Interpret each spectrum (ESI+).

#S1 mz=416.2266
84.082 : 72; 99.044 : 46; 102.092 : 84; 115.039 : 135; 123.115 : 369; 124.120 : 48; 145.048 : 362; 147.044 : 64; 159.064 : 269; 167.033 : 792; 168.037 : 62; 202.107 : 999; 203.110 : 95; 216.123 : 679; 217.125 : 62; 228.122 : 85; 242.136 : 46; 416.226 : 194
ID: Ion C20H34NO8+, likely [M+H]+ of C20H33NO8; structure open. This scan alone may not settle the call. Confidence 0.88. RT = 2.9 min.
Peak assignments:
- m/z 99.044 C5H7O2+
- m/z 102.092 C5H12NO+
- m/z 115.039 C5H7O3+
- m/z 123.115 C9H15+
- m/z 145.048 C6H9O4+
- m/z 147.044 C9H7O2+
- m/z 159.064 C7H11O4+
- m/z 167.033 C8H7O4+
- m/z 202.107 C9H16NO4+
- m/z 216.123 C10H18NO4+
- m/z 228.122 C11H18NO4+
- m/z 416.226 precursor

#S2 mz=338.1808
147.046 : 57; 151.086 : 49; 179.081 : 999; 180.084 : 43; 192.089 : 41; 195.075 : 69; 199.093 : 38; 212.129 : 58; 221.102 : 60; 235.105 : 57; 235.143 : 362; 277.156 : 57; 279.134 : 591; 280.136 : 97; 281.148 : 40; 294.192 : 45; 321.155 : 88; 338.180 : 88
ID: No annotation. RT = 3.0 min

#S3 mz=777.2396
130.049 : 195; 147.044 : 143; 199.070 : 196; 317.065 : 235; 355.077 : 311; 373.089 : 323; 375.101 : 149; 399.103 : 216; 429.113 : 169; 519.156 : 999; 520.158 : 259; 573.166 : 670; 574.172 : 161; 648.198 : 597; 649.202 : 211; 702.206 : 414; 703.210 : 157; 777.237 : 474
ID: Precursor loses C2H5NO2 to 702.206, C5H7NO3 to 648.198. RT = 3.0 min

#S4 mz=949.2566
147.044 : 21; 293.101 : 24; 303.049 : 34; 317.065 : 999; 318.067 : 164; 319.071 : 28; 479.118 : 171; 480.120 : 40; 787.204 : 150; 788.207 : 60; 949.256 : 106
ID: [M]+ of C43H49O24; a weak lead is COc1cc(-c2[o+]c3cc(O)cc(OC4OC(CO)C(O)C(O)C4O)c3cc2OC2OC(COC3OC(C)C(OC(=O)C=Cc4ccc(O)c(O)c4)C(O)C3O)C(O)C(O)C2O)cc(O)c1O or something close to it. Confidence 0.53. RT = 3.1 min.
Peak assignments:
- m/z 317.065 C16H13O7+
- m/z 479.118 C22H23O12+
- m/z 787.204 C37H39O19+
- m/z 949.256 precursor
Structure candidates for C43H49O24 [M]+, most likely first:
- COc1cc(-c2[o+]c3cc(O)cc(OC4OC(CO)C(O)C(O)C4O)c3cc2OC2OC(COC3OC(C)C(OC(=O)C=Cc4ccc(O)c(O)c4)C(O)C3O)C(O)C(O)C2O)cc(O)c1O 38%
- COc1cc(-c2[o+]c3cc(O)cc(OC4OC(CO)C(O)C(O)C4O)c3cc2OC2OC(COC3OC(C)C(O)C(O)C3O)C(O)C(OC(=O)C=Cc3ccc(O)c(O)c3)C2O)cc(O)c1O 6%
- none of these 56%

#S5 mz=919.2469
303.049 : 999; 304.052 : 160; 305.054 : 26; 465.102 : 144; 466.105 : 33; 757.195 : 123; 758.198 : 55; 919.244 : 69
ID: [M]+ of C42H47O23; a weak lead is Delphinidin-3-coumaroyl rutinoside-5-glucoside, CC1OC(OCC2OC(Oc3cc4c(OC5OC(CO)C(O)C(O)C5O)cc(O)cc4[o+]c3-c3cc(O)c(O)c(O)c3)C(O)C(O)C2O)C(O)C(O)C1OC(=O)C=Cc1ccc(O)cc1 or something close to it. Confidence 0.54. RT = 3.1 min.
Peak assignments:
- m/z 303.049 C15H11O7+
- m/z 465.102 C21H21O12+
- m/z 757.195 C36H37O18+
- m/z 919.244 precursor
Structure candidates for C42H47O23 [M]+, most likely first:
- Delphinidin-3-coumaroyl rutinoside-5-glucoside, CC1OC(OCC2OC(Oc3cc4c(OC5OC(CO)C(O)C(O)C5O)cc(O)cc4[o+]c3-c3cc(O)c(O)c(O)c3)C(O)C(O)C2O)C(O)C(O)C1OC(=O)C=Cc1ccc(O)cc1 54%
- CC1OC(OCC2OC(Oc3cc4c(OC5OC(CO)C(O)C(O)C5O)cc(O)cc4[o+]c3-c3cc(O)c(O)c(O)c3)C(O)C(O)C2O)C(O)C(OC(=O)C=Cc2ccc(O)cc2)C1O 4%
- none of these 42%

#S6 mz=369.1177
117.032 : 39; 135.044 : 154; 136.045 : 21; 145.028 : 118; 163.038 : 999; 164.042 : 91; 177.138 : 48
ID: Ion C17H21O9+, likely [M+H]+ of C17H20O9; structure open. Class: Cinnamic acids and derivatives. Confidence 0.98. RT = 3.1 min.
Peak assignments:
- m/z 135.044 C8H7O2+
- m/z 145.028 C9H5O2+
- m/z 163.038 C9H7O3+
Structure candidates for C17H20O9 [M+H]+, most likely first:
- Methyl chlorogenate, COC(=O)C1(O)CC(O)C(O)C(OC(=O)C=Cc2ccc(O)c(O)c2)C1 30%
- Methyl-4-O-caffeoylquinate, COC(=O)C1(O)CC(O)C(OC(=O)C=Cc2ccc(O)c(O)c2)C(O)C1 11%
- 3-O-caffeoyl-1-methylquinic acid, COC1(C(=O)O)CC(O)C(O)C(OC(=O)C=Cc2ccc(O)c(O)c2)C1 7%
- COC1(C(=O)O)CC(O)C(OC(=O)C=Cc2ccc(O)c(O)c2)C(O)C1 3%
- COC1(C(=O)O)CCC(OC(=O)C=Cc2ccc(O)c(O)c2)C(O)C1O 3%
- none of these 46%

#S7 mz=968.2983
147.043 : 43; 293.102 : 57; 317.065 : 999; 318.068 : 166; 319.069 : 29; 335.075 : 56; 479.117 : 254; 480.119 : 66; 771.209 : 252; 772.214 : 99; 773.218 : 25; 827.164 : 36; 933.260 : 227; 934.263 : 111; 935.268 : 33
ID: Best ion formula, uncertain: C43H54NO24+. Confidence 0.54. RT = 3.2 min.
Peak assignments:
- m/z 147.043 C9H7O2+
- m/z 293.102 C15H17O6+
- m/z 317.065 C16H13O7+
- m/z 335.075 C16H15O8+
- m/z 479.117 C22H23O12+
- m/z 771.209 C37H39O18+
- m/z 933.260 C43H49O23+ (H2O + NH3 lost)

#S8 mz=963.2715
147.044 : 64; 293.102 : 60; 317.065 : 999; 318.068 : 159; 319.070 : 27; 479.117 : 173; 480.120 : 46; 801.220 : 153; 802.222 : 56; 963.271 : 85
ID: [M]+ of C44H51O24; a weak lead is COc1cc(C=CC(=O)OC2C(C)OC(OCC3OC(Oc4cc5c(OC6OC(CO)C(O)C(O)C6O)cc(O)cc5[o+]c4-c4cc(O)c(O)c(OC)c4)C(O)C(O)C3O)C(O)C2O)ccc1O or something close to it. Class: Flavonoids. Confidence 0.53. RT = 3.3 min.
Peak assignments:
- m/z 147.044 C9H7O2+
- m/z 293.102 C15H17O6+
- m/z 317.065 C16H13O7+
- m/z 479.117 C22H23O12+
- m/z 801.220 C38H41O19+
- m/z 963.271 precursor
Structure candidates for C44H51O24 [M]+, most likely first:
- COc1cc(C=CC(=O)OC2C(C)OC(OCC3OC(Oc4cc5c(OC6OC(CO)C(O)C(O)C6O)cc(O)cc5[o+]c4-c4cc(O)c(O)c(OC)c4)C(O)C(O)C3O)C(O)C2O)ccc1O 33%
- COc1ccc(C=CC(=O)OC2C(C)OC(OCC3OC(Oc4cc5c(OC6OC(CO)C(O)C(O)C6O)cc(O)cc5[o+]c4-c4cc(O)c(O)c(OC)c4)C(O)C(O)C3O)C(O)C2O)cc1O 4%
- COc1cc(C=CC(=O)OC2C(O)C(C)OC(OC3C(CO)OC(Oc4cc5c(OC6OC(CO)C(O)C(O)C6O)cc(O)cc5[o+]c4-c4cc(O)c(O)c(OC)c4)C(O)C3O)C2O)ccc1O 4%
- none of these 59%

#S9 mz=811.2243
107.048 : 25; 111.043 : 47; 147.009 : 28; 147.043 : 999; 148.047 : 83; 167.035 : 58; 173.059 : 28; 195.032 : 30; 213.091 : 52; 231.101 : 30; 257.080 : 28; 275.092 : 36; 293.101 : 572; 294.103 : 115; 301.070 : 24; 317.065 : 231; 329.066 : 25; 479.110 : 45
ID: Best ion formula, uncertain: C36H43O21+. Confidence 0.66. RT = 3.3 min.
Peak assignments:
- m/z 111.043 C6H7O2+
- m/z 147.043 C9H7O2+
- m/z 167.035 C8H7O4+
- m/z 213.091 C14H13O2+
- m/z 293.101 C15H17O6+
- m/z 317.065 C16H13O7+

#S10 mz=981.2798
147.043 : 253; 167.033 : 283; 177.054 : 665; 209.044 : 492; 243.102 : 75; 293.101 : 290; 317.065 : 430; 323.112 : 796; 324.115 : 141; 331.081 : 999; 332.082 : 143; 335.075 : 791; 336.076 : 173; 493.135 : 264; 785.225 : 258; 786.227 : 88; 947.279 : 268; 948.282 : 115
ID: Best ion formula, uncertain: C44H53O25+. Confidence 0.63. RT = 3.3 min.
Peak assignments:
- m/z 147.043 C9H7O2+
- m/z 167.033 C8H7O4+
- m/z 177.054 C10H9O3+
- m/z 209.044 C10H9O5+
- m/z 243.102 C15H15O3+
- m/z 293.101 C15H17O6+
- m/z 317.065 C16H13O7+
- m/z 323.112 C16H19O7+
- m/z 331.081 C17H15O7+
- m/z 335.075 C16H15O8+
- m/z 493.135 C23H25O12+
- m/z 785.225 C38H41O18+

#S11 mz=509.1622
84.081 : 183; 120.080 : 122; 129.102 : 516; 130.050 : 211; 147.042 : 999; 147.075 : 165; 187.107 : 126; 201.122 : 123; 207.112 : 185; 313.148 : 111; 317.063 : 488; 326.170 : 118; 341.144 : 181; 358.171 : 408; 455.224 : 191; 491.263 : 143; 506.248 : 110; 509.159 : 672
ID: By mass alone: 147.075 C5H11N2O3+, 130.050 C5H8NO3+, 120.080 C8H10N+, 84.081 C5H10N+. RT = 3.4 min

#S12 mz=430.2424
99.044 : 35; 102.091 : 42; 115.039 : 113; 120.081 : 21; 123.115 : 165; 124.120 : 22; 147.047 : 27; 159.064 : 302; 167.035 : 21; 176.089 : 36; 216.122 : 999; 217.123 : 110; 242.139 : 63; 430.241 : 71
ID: Likely COC(=O)CCC(=O)OCCN1C(C)(C)CC(OC(=O)CCC(=O)OC)CC1(C)C (C21H35NO8, [M+H]+). Confidence 0.78. RT = 3.4 min.
Peak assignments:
- m/z 102.091 C5H12NO+
- m/z 115.039 C5H7O3+ (piece *C(=O)CCC(=O)OC)
- m/z 159.064 C7H11O4+ (piece *CCOC(=O)CCC(=O)OC)
- m/z 216.122 C10H18NO4+
- m/z 242.139 C12H20NO4+
- m/z 430.241 precursor
Structure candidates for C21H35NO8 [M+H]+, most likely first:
- COC(=O)CCC(=O)OCCN1C(C)(C)CC(OC(=O)CCC(=O)OC)CC1(C)C 78%
- none of these 22%

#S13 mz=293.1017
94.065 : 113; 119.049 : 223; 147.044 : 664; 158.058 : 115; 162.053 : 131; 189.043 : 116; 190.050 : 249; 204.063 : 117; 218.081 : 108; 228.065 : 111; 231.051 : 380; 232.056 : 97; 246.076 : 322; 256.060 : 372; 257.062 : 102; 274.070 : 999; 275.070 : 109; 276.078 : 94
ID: Best ion formula, uncertain: C15H17O6+. Some main peaks are unassigned, so the spectrum may be mixed. RT = 3.4 min

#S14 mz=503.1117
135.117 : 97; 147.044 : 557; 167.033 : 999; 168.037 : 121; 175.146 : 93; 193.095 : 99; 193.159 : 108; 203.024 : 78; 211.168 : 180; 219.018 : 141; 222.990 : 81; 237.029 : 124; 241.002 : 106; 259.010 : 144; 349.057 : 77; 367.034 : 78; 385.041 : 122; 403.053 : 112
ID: Ranked ion formulas (unconfirmed): C17H24N2NaO14+ (96% of fragment height). By mass alone: 135.117 C10H15+. RT = 3.5 min

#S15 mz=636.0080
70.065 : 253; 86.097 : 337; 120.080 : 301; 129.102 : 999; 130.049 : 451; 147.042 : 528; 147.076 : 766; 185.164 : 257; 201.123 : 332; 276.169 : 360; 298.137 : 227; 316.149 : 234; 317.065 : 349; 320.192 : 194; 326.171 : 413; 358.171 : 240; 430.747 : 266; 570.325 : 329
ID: By mass alone: 147.076 C5H11N2O3+, 130.049 C5H8NO3+, 120.080 C8H10N+, 86.097 C5H12N+, 70.065 C4H8N+. RT = 3.5 min

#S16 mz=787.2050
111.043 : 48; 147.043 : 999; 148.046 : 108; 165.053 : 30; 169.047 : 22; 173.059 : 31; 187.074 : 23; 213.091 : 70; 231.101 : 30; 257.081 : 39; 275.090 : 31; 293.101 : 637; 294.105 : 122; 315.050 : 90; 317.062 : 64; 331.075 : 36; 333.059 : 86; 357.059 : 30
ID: Best ion formula, uncertain: C37H39O19+. Confidence 0.82. RT = 3.6 min.
Peak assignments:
- m/z 111.043 C6H7O2+
- m/z 147.043 C9H7O2+
- m/z 213.091 C14H13O2+
- m/z 293.101 C15H17O6+
- m/z 315.050 C16H11O7+
- m/z 333.059 C16H13O8+

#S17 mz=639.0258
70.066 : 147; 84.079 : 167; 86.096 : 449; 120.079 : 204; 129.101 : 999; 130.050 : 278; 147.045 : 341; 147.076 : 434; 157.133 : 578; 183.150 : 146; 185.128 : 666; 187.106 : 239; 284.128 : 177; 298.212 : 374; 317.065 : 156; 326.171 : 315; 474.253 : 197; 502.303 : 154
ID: By mass alone: 130.050 C5H8NO3+, 86.096 C5H12N+. RT = 3.7 min

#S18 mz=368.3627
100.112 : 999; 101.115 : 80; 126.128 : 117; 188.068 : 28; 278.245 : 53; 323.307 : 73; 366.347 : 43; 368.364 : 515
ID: Ion C22H46N3O+, likely [M+H]+ of C22H45N3O; structure open. Confidence 0.75. RT = 3.7 min.
Peak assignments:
- m/z 100.112 C6H14N+
- m/z 126.128 C8H16N+
- m/z 323.307 C20H39N2O+ (C2H7N lost)
- m/z 368.364 precursor
Structure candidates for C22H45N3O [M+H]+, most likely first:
- C=CCCCCCCCC(=O)N(CCCCN(C)C)CCCCN(C)C (in silico) 20%
- none of these 80%

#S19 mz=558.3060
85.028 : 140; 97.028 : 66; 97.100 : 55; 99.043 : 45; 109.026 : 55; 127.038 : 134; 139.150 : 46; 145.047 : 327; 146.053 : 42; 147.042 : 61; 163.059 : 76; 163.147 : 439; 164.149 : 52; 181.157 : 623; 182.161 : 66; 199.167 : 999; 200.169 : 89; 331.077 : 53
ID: By mass alone: 97.100 C7H13+, 85.028 C4H5O2+. RT = 3.8 min

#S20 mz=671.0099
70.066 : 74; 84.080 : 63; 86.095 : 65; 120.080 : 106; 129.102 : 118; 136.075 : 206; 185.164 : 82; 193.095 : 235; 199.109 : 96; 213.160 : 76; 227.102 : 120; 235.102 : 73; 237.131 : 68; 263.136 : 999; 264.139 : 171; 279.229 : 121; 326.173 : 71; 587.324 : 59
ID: By mass alone: 84.080 C5H10N+, 70.066 C4H8N+. RT = 4.0 min

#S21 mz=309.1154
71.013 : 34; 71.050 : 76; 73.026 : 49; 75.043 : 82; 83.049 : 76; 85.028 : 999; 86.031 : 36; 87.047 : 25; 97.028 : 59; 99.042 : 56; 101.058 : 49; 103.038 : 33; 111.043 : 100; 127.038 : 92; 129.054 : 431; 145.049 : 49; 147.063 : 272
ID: Best ion formula, uncertain: C12H21O9+. This scan alone may not settle the call. Confidence 0.72. RT = 4.0 min.
Peak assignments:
- m/z 71.050 C4H7O+
- m/z 75.043 C3H7O2+
- m/z 83.049 C5H7O+
- m/z 85.028 C4H5O2+
- m/z 97.028 C5H5O2+
- m/z 101.058 C5H9O2+
- m/z 111.043 C6H7O2+
- m/z 127.038 C6H7O3+
- m/z 129.054 C6H9O3+
- m/z 145.049 C6H9O4+
Structure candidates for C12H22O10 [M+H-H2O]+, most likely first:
- Neohesperidose, CC1OC(OC2C(O)OC(CO)C(O)C2O)C(O)C(O)C1O 23%
- Robinose, CC1OC(OCC2OC(O)C(O)C(O)C2O)C(O)C(O)C1O 8%
- beta-Fucp-(1->3)-Glcp, CC1OC(OC2C(O)C(O)OC(CO)C2O)C(O)C(O)C1O 4%
- none of these 65%

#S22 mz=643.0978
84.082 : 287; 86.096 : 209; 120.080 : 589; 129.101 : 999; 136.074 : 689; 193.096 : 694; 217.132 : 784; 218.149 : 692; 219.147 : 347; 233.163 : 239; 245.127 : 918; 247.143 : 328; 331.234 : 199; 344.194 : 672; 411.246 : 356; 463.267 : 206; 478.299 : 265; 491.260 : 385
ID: By mass alone: 120.080 C8H10N+, 86.096 C5H12N+, 84.082 C5H10N+. RT = 4.3 min

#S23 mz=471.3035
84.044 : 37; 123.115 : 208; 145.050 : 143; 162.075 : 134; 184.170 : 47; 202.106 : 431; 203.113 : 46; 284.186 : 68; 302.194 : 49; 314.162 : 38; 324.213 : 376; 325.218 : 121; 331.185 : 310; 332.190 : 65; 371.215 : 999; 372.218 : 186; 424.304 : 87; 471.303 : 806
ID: Best ion formula, uncertain: C24H43N2O7+. Confidence 0.78. RT = 4.5 min.
Peak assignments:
- m/z 145.050 C6H9O4+
- m/z 162.075 C6H12NO4+
- m/z 184.170 C11H22NO+
- m/z 202.106 C9H16NO4+
- m/z 284.186 C15H26NO4+
- m/z 302.194 C15H28NO5+
- m/z 331.185 C15H27N2O6+
- m/z 371.215 C18H31N2O6+
- m/z 471.303 precursor

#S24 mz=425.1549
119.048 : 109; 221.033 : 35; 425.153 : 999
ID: Ion C22H26NaO7+, likely [M+Na]+ of C22H26O7; structure open. Class: Benzene and substituted derivatives. Another ion of the same compound would help confirm this. Confidence 0.89. RT = 5.1 min.
Peak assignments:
- m/z 119.048 C8H7O+
- m/z 425.153 precursor

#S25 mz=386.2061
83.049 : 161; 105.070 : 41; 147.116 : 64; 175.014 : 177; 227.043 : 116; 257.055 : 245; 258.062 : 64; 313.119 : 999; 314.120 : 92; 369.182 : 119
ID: Ranked ion formulas (unconfirmed): C21H28N3O4+ (92% of fragment height). Assuming C21H28N3O4+: peaks explained: 369.182 C21H25N2O4+, 313.119 C17H17N2O4+, 257.055 C13H9N2O4+, 227.043 C12H7N2O3+, 147.116 C11H15+, 105.070 C8H9+, 83.049 C5H7O+. RT = 6.3 min

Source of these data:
Organism or sample type: Solanum tuberosum
MS platform: maXis
Preparation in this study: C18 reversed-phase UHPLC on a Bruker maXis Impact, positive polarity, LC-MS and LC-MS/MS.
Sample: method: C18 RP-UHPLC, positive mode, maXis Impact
Study: Food potato 2018
Keywords: Food, potato
MassIVE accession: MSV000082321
